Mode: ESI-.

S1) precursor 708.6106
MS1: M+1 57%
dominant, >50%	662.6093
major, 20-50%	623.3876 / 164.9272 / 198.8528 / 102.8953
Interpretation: A weak lead: Cer 42:2;O3, C42H81NO4, [M+HCOO]-. Much of the strong signal is not assigned to this ion. Retention 402 s. Energy setting: 35.

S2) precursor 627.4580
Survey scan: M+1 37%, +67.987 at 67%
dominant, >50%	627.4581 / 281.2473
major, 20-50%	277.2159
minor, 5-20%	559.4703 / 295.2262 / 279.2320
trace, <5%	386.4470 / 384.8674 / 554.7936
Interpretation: Ion formula probably C37H64NaO6-. Another ion of the same compound would help confirm this. Confidence 0.85. Retention 403 s. Energy setting: 35.

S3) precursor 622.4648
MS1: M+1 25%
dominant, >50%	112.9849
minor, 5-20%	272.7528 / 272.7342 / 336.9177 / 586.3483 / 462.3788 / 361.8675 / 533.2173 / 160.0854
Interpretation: Ion formula probably C34H65NNaO7-. Another ion of the same compound would help confirm this. Confidence 0.89. Retention 405 s. Energy setting: 35.
Peaks:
  m/z 112.9849 C2H2NaO4-
  m/z 462.3788 C25H52NO6-

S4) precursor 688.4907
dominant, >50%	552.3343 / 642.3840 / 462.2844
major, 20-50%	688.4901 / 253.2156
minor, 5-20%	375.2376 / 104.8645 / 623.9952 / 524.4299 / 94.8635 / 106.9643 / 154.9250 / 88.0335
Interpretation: Composition C37H71NO8P-; not identified further. This scan alone may not settle the call. Much of the strong signal is not assigned to this ion. The spectrum may be mixed. Retention 406 s. Energy setting: 35.

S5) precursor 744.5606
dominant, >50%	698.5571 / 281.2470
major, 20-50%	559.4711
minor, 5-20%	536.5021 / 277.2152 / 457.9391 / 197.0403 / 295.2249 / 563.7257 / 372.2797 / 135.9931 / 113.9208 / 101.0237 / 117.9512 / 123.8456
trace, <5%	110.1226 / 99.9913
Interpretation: Composition C41H78NO10-; not identified further. Class: Sphingolipids. This scan alone may not settle the call. Confidence 0.97. The spectrum may be mixed. Retention 407 s. Energy setting: 35.
Peaks:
  m/z 101.0237 C4H5O3-
  m/z 277.2152 C18H29O2-
  m/z 281.2470 C18H33O2-
  m/z 295.2249 C18H31O3-
  m/z 536.5021 C34H66NO3-
  m/z 698.5571 C40H76NO8-

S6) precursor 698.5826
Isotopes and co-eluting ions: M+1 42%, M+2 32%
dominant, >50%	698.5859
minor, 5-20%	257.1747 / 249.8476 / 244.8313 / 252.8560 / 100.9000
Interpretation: Likely inorganic or metal-containing ion. Confidence 0.65. Retention 408 s. Energy setting: 35.

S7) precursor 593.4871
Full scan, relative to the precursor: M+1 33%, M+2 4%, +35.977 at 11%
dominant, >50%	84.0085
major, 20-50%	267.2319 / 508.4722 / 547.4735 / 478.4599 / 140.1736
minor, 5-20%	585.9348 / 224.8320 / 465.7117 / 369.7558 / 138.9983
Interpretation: Ion formula probably C35H65N2O5-. Confidence 0.50. Retention 408 s. Energy setting: 35.
Structure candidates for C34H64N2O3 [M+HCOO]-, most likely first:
  CCCCCCCCCCCCC(O)C1CCC(C(O)CCCCCCCCCCCCc2ccnn2C)O1, p=0.39
  not listed, p=0.61
Peaks:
  m/z 84.0085 C3H2NO2-
  m/z 267.2319 C17H31O2-
  m/z 478.4599 C31H60NO2-
  m/z 508.4722 C32H62NO3-

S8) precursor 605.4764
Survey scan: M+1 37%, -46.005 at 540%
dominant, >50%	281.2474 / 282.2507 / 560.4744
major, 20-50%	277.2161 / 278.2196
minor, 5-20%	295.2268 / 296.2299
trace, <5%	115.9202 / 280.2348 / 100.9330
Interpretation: Ion formula probably C37H65O6-. Class: Fatty Acyls. Confidence 0.87. Retention 409 s. Energy setting: 35.
Peaks:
  m/z 277.2161 C18H29O2-
  m/z 281.2474 C18H33O2-
  m/z 295.2268 C18H31O3-

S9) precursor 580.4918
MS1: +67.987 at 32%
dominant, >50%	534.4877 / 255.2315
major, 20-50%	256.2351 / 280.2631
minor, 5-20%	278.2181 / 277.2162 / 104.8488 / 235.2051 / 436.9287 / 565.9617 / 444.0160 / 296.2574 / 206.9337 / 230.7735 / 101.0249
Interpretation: Ion formula probably C35H66NO5-. Confidence 0.76. Retention 410 s. Energy setting: 35.
Peaks:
  m/z 101.0249 C4H5O3-
  m/z 235.2051 C16H27O-
  m/z 255.2315 C16H31O2-
  m/z 277.2162 C18H29O2-
  m/z 280.2631 C18H34NO-
  m/z 296.2574 C18H34NO2-
  m/z 534.4877 C34H64NO3-

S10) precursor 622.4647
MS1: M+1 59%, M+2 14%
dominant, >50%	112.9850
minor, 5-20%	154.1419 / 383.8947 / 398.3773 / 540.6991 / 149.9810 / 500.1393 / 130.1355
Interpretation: Ion formula probably C34H65NNaO7-. Another ion of the same compound would help confirm this. Confidence 0.76. Retention 411 s. Energy setting: 35.
Peaks:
  m/z 112.9850 C2H2NaO4-
  m/z 398.3773 C26H49NNa-

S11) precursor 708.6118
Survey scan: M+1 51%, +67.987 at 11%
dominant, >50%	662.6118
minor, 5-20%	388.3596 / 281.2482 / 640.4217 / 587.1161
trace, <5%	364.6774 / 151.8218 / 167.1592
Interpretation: A weak lead: Cer 42:2;O3, C42H81NO4, [M+HCOO]-. Confidence 0.57. Retention 412 s. Energy setting: 35.
Peaks:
  m/z 281.2482 C18H33O2-
  m/z 388.3596 C26H46NO-
  m/z 662.6118 C42H80NO4-

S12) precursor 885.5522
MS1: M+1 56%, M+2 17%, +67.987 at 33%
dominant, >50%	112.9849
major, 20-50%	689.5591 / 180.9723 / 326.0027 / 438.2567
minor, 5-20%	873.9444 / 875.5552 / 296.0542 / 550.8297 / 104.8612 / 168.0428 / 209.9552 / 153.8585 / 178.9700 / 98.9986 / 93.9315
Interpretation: Ion formula probably C47H82O13P-. This scan alone may not settle the call. Much of the strong signal is not assigned to this ion. Retention 413 s. Energy setting: 35.

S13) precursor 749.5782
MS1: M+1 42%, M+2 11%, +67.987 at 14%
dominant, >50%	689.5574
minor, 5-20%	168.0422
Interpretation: Likely the lipid SM 34:0;O2 (C39H81N2O6P, [M+HCOO]-). Confidence 0.74. Retention 413 s. Energy setting: 35.
Peaks:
  m/z 168.0422 C4H11NO4P-
  m/z 689.5574 C38H78N2O6P-

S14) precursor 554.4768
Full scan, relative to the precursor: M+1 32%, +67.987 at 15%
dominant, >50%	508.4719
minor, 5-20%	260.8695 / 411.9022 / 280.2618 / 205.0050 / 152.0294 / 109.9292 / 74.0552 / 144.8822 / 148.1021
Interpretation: Ion formula probably C33H64NO5-. Confidence 0.76. Retention 414 s. Energy setting: 35.
Peaks:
  m/z 280.2618 C18H34NO-
  m/z 508.4719 C32H62NO3-

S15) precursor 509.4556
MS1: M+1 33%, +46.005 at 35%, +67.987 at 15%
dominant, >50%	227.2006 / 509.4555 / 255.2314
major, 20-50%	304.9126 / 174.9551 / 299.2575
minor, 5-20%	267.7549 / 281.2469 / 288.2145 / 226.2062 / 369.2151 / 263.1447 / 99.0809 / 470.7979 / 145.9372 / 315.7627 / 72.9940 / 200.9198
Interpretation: Ion C32H61O4-, likely [M-H]- of C32H62O4; structure open. Class: Fatty Acyls. This scan alone may not settle the call. Confidence 0.92. Retention 414 s. Energy setting: 35.
Structure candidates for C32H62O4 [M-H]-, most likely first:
  7-tetradecanoyloxyoctadecanoic acid, CCCCCCCCCCCCCC(=O)OC(CCCCCCCCCCC)CCCCCC(=O)O, p=0.04
  8-tetradecanoyloxyoctadecanoic acid, CCCCCCCCCCCCCC(=O)OC(CCCCCCCCCC)CCCCCCC(=O)O, p=0.03
  11-tetradecanoyloxyoctadecanoic acid, CCCCCCCCCCCCCC(=O)OC(CCCCCCC)CCCCCCCCCC(=O)O, p=0.03
  not listed, p=0.90
Peaks:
  m/z 72.9940 C2HO3-
  m/z 99.0809 C6H11O-
  m/z 227.2006 C14H27O2-
  m/z 255.2314 C16H31O2-
  m/z 281.2469 C18H33O2-
  m/z 299.2575 C18H35O3-
  m/z 509.4555 precursor

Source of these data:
Species: Homo sapiens
Mass spectrometer: Obitrap ID-X Tribrid
Time: 872 days post-mortem
Decomposition stage: Skeletonised
Clinical group: deceased body donor
Material: tibial bone
Method: HILIC, negative ESI, metabolomics
Title: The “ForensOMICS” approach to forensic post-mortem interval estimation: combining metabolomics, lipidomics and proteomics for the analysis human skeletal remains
